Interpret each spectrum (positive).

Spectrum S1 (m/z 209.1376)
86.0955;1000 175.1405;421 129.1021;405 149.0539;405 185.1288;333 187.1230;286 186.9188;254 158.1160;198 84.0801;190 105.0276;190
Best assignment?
Small ions: 86.0955 C5H12N+, 84.0801 C5H10N+. Often a marker: 86.0955 (leucine or isoleucine immonium), 84.0801 (lysine or pipecolate immonium); isomers are possible. No confident formula. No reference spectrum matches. Elutes at 95 s.

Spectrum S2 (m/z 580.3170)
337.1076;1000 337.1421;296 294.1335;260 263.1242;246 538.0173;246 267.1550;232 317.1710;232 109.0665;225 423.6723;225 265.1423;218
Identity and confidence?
Small ions: 109.0665 C7H9O+. No confident formula. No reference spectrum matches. Elutes at 322 s.

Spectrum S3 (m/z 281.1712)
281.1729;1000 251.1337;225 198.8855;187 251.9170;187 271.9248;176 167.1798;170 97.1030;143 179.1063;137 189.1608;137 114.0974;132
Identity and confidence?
Small ions: 167.1798 C12H23+, 97.1030 C7H13+. No confident formula. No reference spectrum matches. Elutes at 361 s.

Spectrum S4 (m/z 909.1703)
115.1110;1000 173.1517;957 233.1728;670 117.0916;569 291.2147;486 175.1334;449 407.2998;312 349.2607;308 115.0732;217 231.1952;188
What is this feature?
No confident formula. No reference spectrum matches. Elutes at 474 s.

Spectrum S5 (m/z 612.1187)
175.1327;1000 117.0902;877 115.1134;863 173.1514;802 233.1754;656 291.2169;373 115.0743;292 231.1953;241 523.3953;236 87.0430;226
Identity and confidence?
Small ions: 115.1134 C7H15O+, 87.0430 C4H7O2+. No confident formula. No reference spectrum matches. Elutes at 495 s.

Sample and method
Sample origin: Homo sapiens
Acquired on: maXis
Clinical group: healthy
Material: skin swab, upper back
Time: Week 5
Method: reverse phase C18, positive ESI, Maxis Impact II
Title: Lululemon clothes study
Accession: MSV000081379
